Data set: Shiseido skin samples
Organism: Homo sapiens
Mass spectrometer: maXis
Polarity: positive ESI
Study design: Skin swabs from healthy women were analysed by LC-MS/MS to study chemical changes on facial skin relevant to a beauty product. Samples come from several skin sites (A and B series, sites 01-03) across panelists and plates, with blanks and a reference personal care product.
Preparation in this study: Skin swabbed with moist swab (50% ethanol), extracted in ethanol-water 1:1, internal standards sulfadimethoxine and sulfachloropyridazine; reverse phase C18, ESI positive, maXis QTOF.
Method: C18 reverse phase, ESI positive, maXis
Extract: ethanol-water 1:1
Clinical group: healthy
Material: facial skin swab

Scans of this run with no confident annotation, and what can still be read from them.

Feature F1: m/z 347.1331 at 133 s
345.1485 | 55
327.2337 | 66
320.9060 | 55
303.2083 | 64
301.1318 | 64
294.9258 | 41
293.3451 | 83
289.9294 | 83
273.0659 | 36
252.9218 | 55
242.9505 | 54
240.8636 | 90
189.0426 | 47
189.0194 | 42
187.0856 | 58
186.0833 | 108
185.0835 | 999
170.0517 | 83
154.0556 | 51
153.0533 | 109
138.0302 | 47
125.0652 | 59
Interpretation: C15H23O9+; most likely C15H22O9 as [M+H]+. No structure assigned. Some main peaks are unassigned, so the spectrum may be mixed.

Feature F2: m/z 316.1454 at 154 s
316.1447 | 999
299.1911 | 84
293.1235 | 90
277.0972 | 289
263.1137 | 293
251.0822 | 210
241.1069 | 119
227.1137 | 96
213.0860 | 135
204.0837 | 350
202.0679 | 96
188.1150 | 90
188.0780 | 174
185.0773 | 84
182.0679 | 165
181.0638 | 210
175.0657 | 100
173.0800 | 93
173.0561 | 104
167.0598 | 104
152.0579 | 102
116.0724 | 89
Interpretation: By mass alone: 116.0724 C5H10NO2+.

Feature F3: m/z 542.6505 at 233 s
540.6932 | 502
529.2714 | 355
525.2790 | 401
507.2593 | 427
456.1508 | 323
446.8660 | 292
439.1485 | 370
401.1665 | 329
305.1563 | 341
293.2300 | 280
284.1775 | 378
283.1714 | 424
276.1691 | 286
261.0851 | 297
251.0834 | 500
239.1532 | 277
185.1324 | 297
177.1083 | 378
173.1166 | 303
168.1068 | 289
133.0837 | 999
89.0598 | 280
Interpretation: By mass alone: 89.0598 C4H9O2+. Often a marker: 89.0598 (polyethylene glycol unit); isomers are possible.

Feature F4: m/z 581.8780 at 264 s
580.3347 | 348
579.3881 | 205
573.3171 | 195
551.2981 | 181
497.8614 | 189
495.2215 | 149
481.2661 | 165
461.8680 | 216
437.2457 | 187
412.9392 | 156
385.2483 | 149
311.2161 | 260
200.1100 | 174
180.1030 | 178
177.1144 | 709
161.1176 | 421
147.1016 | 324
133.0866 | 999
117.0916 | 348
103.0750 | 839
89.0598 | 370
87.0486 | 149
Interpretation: By mass alone: 89.0598 C4H9O2+. Often a marker: 89.0598 (polyethylene glycol unit); isomers are possible.

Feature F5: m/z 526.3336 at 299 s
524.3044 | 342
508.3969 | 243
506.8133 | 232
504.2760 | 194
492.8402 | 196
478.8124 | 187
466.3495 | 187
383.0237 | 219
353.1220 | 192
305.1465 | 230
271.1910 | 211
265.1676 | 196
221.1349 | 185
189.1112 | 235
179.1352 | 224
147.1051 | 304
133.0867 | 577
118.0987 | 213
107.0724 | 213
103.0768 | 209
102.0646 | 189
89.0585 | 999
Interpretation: By mass alone: 118.0987 C4H12N3O+, 102.0646 C3H8N3O+, 89.0585 C4H9O2+. Often a marker: 89.0585 (polyethylene glycol unit); isomers are possible.

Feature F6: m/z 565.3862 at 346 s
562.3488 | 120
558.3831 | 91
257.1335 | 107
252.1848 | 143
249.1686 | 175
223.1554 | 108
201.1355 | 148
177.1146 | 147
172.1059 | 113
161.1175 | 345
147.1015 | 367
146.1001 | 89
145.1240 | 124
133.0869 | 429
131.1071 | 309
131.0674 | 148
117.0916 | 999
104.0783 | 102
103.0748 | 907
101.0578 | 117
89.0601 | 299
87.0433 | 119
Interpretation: By mass alone: 145.1240 C8H17O2+, 89.0601 C4H9O2+, 87.0433 C4H7O2+. Often a marker: 89.0601 (polyethylene glycol unit); isomers are possible.

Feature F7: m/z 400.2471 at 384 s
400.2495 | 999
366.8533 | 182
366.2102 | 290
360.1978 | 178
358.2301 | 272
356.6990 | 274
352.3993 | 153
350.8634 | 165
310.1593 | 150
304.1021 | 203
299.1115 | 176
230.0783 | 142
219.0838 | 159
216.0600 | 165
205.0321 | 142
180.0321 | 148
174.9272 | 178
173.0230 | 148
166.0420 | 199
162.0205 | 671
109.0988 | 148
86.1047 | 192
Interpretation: Ion formula probably C19H39NNaO4S+. This scan alone may not settle the call.

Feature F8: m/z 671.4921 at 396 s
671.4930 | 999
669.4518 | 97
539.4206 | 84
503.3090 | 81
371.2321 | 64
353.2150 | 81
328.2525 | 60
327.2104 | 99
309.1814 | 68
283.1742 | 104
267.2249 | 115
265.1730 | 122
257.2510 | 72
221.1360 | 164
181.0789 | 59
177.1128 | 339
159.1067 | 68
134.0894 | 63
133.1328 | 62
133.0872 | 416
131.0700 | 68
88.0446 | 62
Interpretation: By mass alone: 133.1328 C6H17N2O+.

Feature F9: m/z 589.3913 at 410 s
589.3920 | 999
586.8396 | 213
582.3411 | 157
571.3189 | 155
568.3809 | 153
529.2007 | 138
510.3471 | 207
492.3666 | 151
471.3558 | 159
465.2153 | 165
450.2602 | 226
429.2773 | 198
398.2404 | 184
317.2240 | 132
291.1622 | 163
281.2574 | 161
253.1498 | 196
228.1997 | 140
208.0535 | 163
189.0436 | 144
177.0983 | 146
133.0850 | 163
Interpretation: Ion formula probably C29H58NaO10+. Another ion of the same compound would help confirm this. Some main peaks are unassigned, so the spectrum may be mixed.

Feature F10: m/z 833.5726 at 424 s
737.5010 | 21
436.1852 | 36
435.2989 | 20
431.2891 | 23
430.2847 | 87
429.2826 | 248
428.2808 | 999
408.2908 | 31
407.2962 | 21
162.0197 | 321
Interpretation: Ion formula probably C42H86N2NaO8S2+. Another ion of the same compound would help confirm this.
